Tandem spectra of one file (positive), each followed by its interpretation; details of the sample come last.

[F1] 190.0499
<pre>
97.947 | 690
97.985 | 690
116.049 | 735 [C8H6N+ loss of C2H2O3]
126.953 | 759
128.073 | 460
133.053 | 529
143.990 | 483
144.040 | 989
145.050 | 782
153.008 | 437
161.032 | 460
162.031 | 1403
162.055 | 10000 [C9H8NO2+ loss of CO]
163.060 | 575
169.112 | 851
170.962 | 460
171.075 | 460
174.996 | 759
190.052 | 1564 [C10H8NO3+ precursor]
</pre>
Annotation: C10H8NO3+; most likely C10H7NO3 as [M+H]+. No structure assigned. This scan alone may not settle the call. Elutes at 1.5 min.
Candidates for C10H7NO3 [M+H]+, with the chance of each: Kynurenic acid, O=C(O)c1cc(=O)c2ccccc2[nH]1 (13%); (8-hydroxyquinolin-2-yl) formate, O=COc1ccc2cccc(O)c2n1 (3%); none of these (84%)

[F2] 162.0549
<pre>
92.011 | 96
108.950 | 66
115.040 | 70
116.050 | 275 [C8H6N+ loss of CH2O2]
117.034 | 66 [C8H5O+ loss of CH3NO]
134.060 | 407 [C8H8NO+ loss of CO]
136.039 | 79 [C7H6NO2+ loss of C2H2]
139.032 | 96
142.020 | 103
143.995 | 116
144.045 | 1011 [C9H6NO+ loss of H2O]
144.987 | 103
145.049 | 76
148.021 | 96
153.032 | 106
159.979 | 60
162.054 | 10000 [C9H8NO2+ precursor]
</pre>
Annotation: C9H8NO2+; most likely C9H7NO2 as [M+H]+. No structure assigned. This scan alone may not settle the call. Elutes at 1.6 min.
Candidates for C9H7NO2 [M+H]+, with the chance of each: 2,8-Quinolinediol, O=c1ccc2cccc(O)c2[nH]1 (8%); quinoline-2,6-diol, Oc1ccc2nc(O)ccc2c1 (4%); O=C1c2cccnc2C=CC1O (in silico) (3%); none of these (85%)

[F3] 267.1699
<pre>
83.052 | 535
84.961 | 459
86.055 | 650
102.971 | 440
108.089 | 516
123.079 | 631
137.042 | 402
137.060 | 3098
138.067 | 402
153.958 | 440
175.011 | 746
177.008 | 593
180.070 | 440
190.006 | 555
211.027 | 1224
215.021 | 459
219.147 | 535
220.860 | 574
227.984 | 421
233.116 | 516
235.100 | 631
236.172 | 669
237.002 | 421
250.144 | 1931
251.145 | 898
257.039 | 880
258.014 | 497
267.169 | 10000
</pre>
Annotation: Ion formula probably C14H23N2O3+. Elutes at 1.0 min.

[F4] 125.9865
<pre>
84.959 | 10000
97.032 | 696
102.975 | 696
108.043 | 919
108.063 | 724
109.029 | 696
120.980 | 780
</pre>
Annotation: Probably not a sample metabolite as such: calcium adduct ion, CaC3H4NO2+. Elutes at 2.1 min.

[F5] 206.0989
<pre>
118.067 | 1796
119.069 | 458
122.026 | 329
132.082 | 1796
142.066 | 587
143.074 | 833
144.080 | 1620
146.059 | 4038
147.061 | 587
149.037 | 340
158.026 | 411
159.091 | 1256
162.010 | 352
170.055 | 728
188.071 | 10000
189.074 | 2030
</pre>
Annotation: By mass alone: 132.082 C9H10N+. Formula: undetermined. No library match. Elutes at 1.0 min.

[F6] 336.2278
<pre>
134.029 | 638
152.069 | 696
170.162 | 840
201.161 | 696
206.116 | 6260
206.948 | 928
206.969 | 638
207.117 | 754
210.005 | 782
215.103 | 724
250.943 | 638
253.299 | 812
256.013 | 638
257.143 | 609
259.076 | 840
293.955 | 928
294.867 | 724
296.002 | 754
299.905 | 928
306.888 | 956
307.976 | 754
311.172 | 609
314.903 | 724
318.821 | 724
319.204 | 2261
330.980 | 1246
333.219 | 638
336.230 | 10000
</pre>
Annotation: Ion formula probably C18H30N3O3+. Elutes at 2.0 min.

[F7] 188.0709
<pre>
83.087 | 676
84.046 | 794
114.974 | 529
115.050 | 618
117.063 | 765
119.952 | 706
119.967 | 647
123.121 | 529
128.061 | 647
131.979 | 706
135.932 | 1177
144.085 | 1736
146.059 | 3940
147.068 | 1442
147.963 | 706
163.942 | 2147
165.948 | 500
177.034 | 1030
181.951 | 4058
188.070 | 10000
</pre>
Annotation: Ion formula probably C11H10NO2+. Elutes at 0.9 min.

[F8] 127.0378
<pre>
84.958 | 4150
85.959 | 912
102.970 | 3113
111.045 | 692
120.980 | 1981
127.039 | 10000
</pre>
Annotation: Likely inorganic or metal-containing ion. This scan alone may not settle the call. Elutes at 1.5 min.

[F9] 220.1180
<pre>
90.031 | 191
90.054 | 2915 [C3H8NO2+ loss of C6H10O3]
91.058 | 303
95.050 | 414 [C6H7O+ loss of C3H11NO4]
95.085 | 204 [C7H11+ loss of C2H7NO5]
99.024 | 211
110.046 | 178
116.035 | 789 [C4H6NO3+ loss of C5H12O2]
122.057 | 816
124.075 | 493 [C7H10NO+ loss of C2H8O4]
132.105 | 342
137.095 | 197
157.076 | 191
158.066 | 217
160.080 | 178
173.131 | 184
174.075 | 184 [C7H12NO4+ loss of C2H6O]
174.109 | 217
175.092 | 322
176.095 | 250
177.005 | 191
184.098 | 1224 [C9H14NO3+ loss of 2 H2O]
185.123 | 197
193.004 | 211
201.988 | 178
202.106 | 2791 [C9H16NO4+ loss of H2O]
203.107 | 191
220.118 | 10000 [C9H18NO5+ precursor]
</pre>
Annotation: Tentatively pantothenic acid, CC(C)(CO)C(O)C(=O)NCCC(=O)O (C9H17NO5, [M+H]+). Elutes at 0.6 min.
Candidates for C9H17NO5 [M+H]+, with the chance of each: pantothenic acid, CC(C)(CO)C(O)C(=O)NCCC(=O)O (58%); 2-[(2,4-dihydroxy-3,3-dimethylbutanoyl)amino]propanoic acid, CC(NC(=O)C(O)C(C)(C)CO)C(=O)O (4%); none of these (38%)

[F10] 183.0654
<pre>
83.085 | 614 [C6H11+ loss of C3O4]
90.946 | 500
97.968 | 864
105.028 | 477
113.964 | 591
118.942 | 477
122.096 | 432
123.045 | 1637 [C7H7O2+ loss of C2H4O2]
131.972 | 2568
132.942 | 614
136.077 | 523
137.061 | 5137 [C8H9O2+ loss of CH2O2]
138.062 | 591
139.127 | 409
141.953 | 795
145.971 | 364
154.998 | 545
159.925 | 659
159.970 | 3455
160.969 | 523
165.023 | 773
165.054 | 10000 [C9H9O3+ loss of H2O]
166.064 | 523
177.983 | 1682
183.068 | 1614
</pre>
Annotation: C9H11O4+; most likely C9H10O4 as [M+H]+. No structure assigned. This scan alone may not settle the call. Elutes at 1.1 min.
Candidates for C9H10O4 [M+H]+, with the chance of each: 3,5-Dihydroxyphenylpropionoic acid, O=C(O)CCc1cc(O)cc(O)c1 (23%); Dihydrocaffeic acid, O=C(O)CCc1ccc(O)c(O)c1 (17%); 4-Hydroxyphenyllactic acid, CC(O)(C(=O)O)c1ccc(O)cc1 (6%); O=C(O)CCc1ccc(O)cc1O (4%); none of these (50%)

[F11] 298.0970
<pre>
81.068 | 472
95.060 | 386
136.061 | 10000 [C5H6N5+ loss of C6H10O3S]
145.033 | 1137 [C6H9O2S+ loss of C5H7N5O]
161.003 | 558 [C4H5N2O3S+ loss of C7H11N3]
163.046 | 794
181.042 | 429
188.962 | 729
217.036 | 644
229.949 | 601
230.058 | 558 [C8H12N3O3S+ loss of C3H4N2]
236.119 | 472
237.059 | 429
239.028 | 1159
246.068 | 386
250.941 | 472
257.037 | 1266
257.239 | 472
262.224 | 622
269.034 | 729
275.042 | 472
279.010 | 386
288.982 | 386
298.094 | 1824 [C11H16N5O3S+ precursor]
</pre>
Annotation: [M+H]+ of C11H15N5O3S; a weak lead is 5'-methylthioadenosine, CSCC1OC(n2cnc3c(N)ncnc32)C(O)C1O or something close to it. Class: 5'-deoxyribonucleosides. Elutes at 1.1 min.
Candidates for C11H15N5O3S [M+H]+, with the chance of each: 5'-methylthioadenosine, CSCC1OC(n2cnc3c(N)ncnc32)C(O)C1O (39%); CSC1C(O)C(CO)OC1n1cnc2c(N)ncnc21 (12%); CC1(n2cnc3c(N)ncnc32)OC(CO)C(O)C1S (6%); none of these (43%)

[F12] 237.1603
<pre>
83.083 | 164
84.082 | 151
84.959 | 145
87.078 | 120
89.110 | 132
121.066 | 1039 [C8H9O+ loss of C5H12N2O]
122.068 | 157
128.035 | 157
149.012 | 227
149.059 | 504 [C9H9O2+ loss of C4H12N2]
150.061 | 227
157.117 | 139
164.068 | 195
166.087 | 227 [C9H12NO2+ loss of C4H9N]
171.962 | 126
189.949 | 132
189.965 | 277
192.104 | 296
203.931 | 176
205.103 | 202
212.987 | 315
214.985 | 120
219.996 | 145
220.094 | 164
220.132 | 2343 [C13H18NO2+ loss of NH3]
221.145 | 302
231.944 | 189
237.160 | 10000 [C13H21N2O2+ precursor]
</pre>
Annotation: C13H21N2O2+; most likely C13H20N2O2 as [M+H]+. No structure assigned. Elutes at 0.9 min.

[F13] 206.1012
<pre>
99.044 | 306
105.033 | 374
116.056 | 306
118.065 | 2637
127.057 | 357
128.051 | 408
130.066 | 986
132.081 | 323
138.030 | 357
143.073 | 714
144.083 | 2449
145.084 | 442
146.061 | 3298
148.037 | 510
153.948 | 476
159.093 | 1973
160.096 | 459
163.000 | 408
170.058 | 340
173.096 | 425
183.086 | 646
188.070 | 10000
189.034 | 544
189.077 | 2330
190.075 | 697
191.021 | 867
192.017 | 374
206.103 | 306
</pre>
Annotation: By mass alone: 130.066 C9H8N+, 118.065 C8H8N+. Formula: undetermined. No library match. Elutes at 0.9 min.

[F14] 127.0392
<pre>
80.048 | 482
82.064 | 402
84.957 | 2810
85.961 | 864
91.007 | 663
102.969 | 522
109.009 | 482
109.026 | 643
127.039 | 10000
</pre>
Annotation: Ion formula probably C6H7O3+. Elutes at 0.6 min.

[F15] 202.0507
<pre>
119.968 | 611
122.071 | 358
122.094 | 10000 [C6H13NNa+ loss of SO3]
123.101 | 1043
140.106 | 1311
155.111 | 373
177.968 | 507
179.999 | 403
180.096 | 447
189.957 | 343
193.991 | 447
202.051 | 2117 [C6H13NNaO3S+ precursor]
</pre>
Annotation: Likely Cyclamate, O=S(=O)(O)NC1CCCCC1 (C6H13NO3S, [M+Na]+). Class: Organic sulfuric acids and derivatives. This scan alone may not settle the call. Elutes at 0.8 min.
Candidates for C6H13NO3S [M+Na]+, with the chance of each: Cyclamate, O=S(=O)(O)NC1CCCCC1 (73%); none of these (27%)

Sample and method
Organism: Homo sapiens
MS platform: impact
Preparation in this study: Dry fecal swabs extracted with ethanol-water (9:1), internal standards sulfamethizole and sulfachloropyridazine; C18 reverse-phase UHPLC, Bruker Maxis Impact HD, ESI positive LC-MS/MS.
Run details: material: feces; method: C18 reverse phase, ESI positive, Maxis Impact HD; clinical group: healthy; time: day 24; extract: ethanol-water (9:1)
Title: Malawi Legume Study
Accession: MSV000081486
